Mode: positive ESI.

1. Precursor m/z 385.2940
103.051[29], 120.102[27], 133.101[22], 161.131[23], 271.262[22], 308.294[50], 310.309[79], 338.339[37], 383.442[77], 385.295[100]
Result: Best ion formula, uncertain: C22H41O5+. This scan alone may not settle the call. Some main peaks are unassigned, so the spectrum may be mixed. Retention 7.9 min.

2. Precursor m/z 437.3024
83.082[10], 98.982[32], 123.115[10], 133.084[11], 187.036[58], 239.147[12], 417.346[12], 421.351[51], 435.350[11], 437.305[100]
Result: No confident formula. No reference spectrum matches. Retention 7.8 min.

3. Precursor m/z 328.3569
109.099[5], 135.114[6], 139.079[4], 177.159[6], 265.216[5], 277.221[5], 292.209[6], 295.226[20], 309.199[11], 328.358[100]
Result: No confident formula. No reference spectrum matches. Retention 5.3 min.

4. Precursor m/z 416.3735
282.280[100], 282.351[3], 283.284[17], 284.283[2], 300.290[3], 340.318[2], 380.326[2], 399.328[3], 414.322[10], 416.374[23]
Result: A weak lead: Cer 24:0;O3, C24H49NO4, [M+H]+. Estimated probability 0.57. Retention 7.4 min.

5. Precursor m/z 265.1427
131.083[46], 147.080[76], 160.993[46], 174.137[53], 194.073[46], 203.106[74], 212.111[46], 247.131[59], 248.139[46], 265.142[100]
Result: Precursor loses H2O to 247.131. Peaks explained: 203.106 C13H15O2+, 147.080 C10H11O+. Best ion formula, uncertain: C15H21O4+. Some main peaks are unassigned, so the spectrum may be mixed. Retention 2.1 min.

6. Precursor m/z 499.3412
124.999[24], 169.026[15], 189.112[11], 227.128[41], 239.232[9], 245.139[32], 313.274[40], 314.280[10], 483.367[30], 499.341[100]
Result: No confident formula. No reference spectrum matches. Retention 7.8 min.

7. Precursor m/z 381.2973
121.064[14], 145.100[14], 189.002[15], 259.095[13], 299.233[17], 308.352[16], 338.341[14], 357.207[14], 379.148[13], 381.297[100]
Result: The ion is C21H42NaO4+. Another ion of the same compound would help confirm this. Retention 8.0 min.

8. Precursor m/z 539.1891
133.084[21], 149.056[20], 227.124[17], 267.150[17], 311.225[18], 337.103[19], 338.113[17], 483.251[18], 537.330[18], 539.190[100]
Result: Best ion formula, uncertain: C27H32NaO10+. Another ion of the same compound would help confirm this. Some main peaks are unassigned, so the spectrum may be mixed. Retention 5.9 min.

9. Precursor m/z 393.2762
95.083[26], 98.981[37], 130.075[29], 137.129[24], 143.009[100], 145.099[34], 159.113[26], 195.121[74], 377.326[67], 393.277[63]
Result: No confident formula. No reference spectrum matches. Retention 7.6 min.

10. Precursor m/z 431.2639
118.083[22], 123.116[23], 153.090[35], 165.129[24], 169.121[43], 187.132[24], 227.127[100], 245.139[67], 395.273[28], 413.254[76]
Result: Small ions: 123.116 C9H15+. No confident formula. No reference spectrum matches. Retention 4.8 min.

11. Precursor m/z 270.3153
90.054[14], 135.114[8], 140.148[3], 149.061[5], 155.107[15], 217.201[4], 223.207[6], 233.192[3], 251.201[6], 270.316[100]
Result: Best ion formula, uncertain: C18H40N+. Retention 5.8 min.

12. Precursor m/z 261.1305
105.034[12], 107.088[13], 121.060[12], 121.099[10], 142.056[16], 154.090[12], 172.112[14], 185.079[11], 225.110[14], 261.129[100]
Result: No confident formula. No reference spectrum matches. Retention 1.8 min.

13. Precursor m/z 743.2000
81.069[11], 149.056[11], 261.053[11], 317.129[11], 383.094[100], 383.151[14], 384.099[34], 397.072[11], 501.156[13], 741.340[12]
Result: Best ion formula, uncertain: C30H40NaO20+. Estimated probability 0.54. Retention 1.8 min.

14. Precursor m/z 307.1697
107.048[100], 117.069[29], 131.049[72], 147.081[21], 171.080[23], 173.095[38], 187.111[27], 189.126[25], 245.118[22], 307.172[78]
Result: Ranked ion formulas (unconfirmed): C21H23O2+ (score 0.87, explains 50%). The first would be C21H22O2 as [M+H]+. Under C21H23O2+: peaks explained: 173.095 C12H13O+, 131.049 C9H7O+, 117.069 C9H9+, 107.048 C7H7O+. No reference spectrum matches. Retention 3.7 min.

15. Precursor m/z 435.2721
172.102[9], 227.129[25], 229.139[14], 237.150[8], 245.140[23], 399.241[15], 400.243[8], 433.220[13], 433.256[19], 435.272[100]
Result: No confident formula. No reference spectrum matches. Retention 4.7 min.

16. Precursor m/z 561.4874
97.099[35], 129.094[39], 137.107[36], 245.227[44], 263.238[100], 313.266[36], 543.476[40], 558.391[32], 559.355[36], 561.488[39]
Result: Precursor loses H2O to 543.476. Best ion formula, uncertain: C36H65O4+. Retention 7.4 min.

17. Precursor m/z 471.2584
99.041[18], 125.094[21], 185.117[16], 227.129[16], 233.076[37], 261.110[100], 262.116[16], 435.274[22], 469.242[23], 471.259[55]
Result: No confident formula. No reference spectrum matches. Retention 4.5 min.

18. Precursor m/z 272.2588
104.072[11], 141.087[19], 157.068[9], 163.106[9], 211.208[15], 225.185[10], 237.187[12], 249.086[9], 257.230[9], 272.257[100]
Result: The ion is C16H34NO2+. Retention 5.0 min.

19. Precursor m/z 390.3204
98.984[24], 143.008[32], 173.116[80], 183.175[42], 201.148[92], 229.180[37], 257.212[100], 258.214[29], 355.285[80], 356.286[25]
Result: Best ion formula, uncertain: C21H44NO5+. Retention 7.7 min.

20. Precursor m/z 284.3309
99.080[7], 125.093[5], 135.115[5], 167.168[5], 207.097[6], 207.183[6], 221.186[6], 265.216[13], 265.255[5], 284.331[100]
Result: No confident formula. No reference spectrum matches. Retention 6.1 min.

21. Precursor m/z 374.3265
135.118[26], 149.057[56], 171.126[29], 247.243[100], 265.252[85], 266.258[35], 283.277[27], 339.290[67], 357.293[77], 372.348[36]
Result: Best ion formula, uncertain: C21H44NO4+. Some main peaks are unassigned, so the spectrum may be mixed. Retention 7.5 min.

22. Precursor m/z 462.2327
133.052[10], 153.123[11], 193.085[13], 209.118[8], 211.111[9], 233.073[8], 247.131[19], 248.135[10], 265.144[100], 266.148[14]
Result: Best ion formula, uncertain: C21H36NO10+. Estimated probability 0.54. Retention 2.6 min.

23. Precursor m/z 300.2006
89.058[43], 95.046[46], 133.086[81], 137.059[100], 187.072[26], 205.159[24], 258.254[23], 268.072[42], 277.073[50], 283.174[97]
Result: Best ion formula, uncertain: C12H30NO7+. This scan alone may not settle the call. Some main peaks are unassigned, so the spectrum may be mixed. Retention 2.2 min.

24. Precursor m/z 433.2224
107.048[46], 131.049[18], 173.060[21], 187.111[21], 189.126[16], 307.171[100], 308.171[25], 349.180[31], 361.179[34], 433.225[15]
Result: No confident formula. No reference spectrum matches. Retention 3.7 min.

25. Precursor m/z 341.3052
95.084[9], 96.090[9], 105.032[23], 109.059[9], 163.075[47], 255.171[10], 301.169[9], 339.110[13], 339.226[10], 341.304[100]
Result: Best ion formula, uncertain: C21H41O3+. Retention 7.9 min.

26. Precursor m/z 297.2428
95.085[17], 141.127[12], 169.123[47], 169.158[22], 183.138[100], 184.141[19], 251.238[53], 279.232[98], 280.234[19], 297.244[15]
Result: Fragments: 279.232 C18H31O2+, 183.138 C11H19O2+. C18H33O3+; most likely C18H32O3 as [M+H]+. No structure assigned. Estimated probability 0.87. Retention 6.4 min.

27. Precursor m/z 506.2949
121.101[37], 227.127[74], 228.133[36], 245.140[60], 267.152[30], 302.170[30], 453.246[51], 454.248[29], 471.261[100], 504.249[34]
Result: Best ion formula, uncertain: C24H44NO10+. This scan alone may not settle the call. Retention 4.5 min.

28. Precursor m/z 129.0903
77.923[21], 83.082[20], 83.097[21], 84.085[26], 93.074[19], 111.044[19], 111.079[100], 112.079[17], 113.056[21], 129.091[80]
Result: Precursor loses H2O to 111.079. Best ion formula, uncertain: C7H13O2+. This scan alone may not settle the call. Retention 2.2 min.

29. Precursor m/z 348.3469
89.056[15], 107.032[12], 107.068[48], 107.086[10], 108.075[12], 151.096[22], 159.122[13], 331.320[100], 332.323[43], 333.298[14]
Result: Precursor loses NH3 to 331.320. Fragments: 331.320 C20H43O3+, 107.086 C8H11+. Best ion formula, uncertain: C20H46NO3+. Some main peaks are unassigned, so the spectrum may be mixed. Retention 8.2 min.

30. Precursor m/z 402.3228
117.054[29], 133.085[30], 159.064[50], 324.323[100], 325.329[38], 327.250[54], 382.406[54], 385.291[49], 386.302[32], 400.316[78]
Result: Best ion formula, uncertain: C22H44NO5+. Another ion of the same compound would help confirm this. Some main peaks are unassigned, so the spectrum may be mixed. Retention 7.9 min.

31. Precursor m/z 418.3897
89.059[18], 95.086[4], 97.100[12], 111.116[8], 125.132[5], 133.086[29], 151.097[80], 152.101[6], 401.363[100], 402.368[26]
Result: Precursor loses NH3 to 401.363. Tentatively 2-[2-[2-[(Z)-octadec-9-enoxy]ethoxy]ethoxy]ethanol, CCCCCCCCC=CCCCCCCCCOCCOCCOCCO or a related isomer (C24H48O4, [M+NH4]+). Likely class: Organooxygen compounds. Estimated probability 0.63. Retention 8.2 min.
Candidates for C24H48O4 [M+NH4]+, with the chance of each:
- 2-[2-[2-[(Z)-octadec-9-enoxy]ethoxy]ethoxy]ethanol, CCCCCCCCC=CCCCCCCCCOCCOCCOCCO 63%
- none of these 37%

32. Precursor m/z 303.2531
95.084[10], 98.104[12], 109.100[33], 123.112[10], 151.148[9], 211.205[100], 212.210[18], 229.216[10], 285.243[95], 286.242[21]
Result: A weak lead: MG 14:0, C17H34O4, [M+H]+. Estimated probability 0.52. Retention 6.6 min.

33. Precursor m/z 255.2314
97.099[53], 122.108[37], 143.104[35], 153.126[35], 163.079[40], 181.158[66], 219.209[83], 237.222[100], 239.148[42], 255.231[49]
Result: Precursor loses 2 H2O to 219.209. The ion is C16H31O2+. Some main peaks are unassigned, so the spectrum may be mixed. Retention 6.2 min.

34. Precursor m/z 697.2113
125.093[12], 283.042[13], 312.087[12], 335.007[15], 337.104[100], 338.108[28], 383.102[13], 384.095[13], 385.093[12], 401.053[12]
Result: Ranked ion formulas (unconfirmed): C30H37N2O17+ (score 0.10, explains 95%). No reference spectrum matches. Retention 1.8 min.

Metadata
Organism or sample type: Homo sapiens
Acquired on: maXis
Preparation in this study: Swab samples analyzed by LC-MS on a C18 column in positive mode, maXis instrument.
This injection: material: skin swab, head; method: C18 column, positive mode, maXis
Dataset: Surferbiome London
Tags: surferbiome, american gut
Accession: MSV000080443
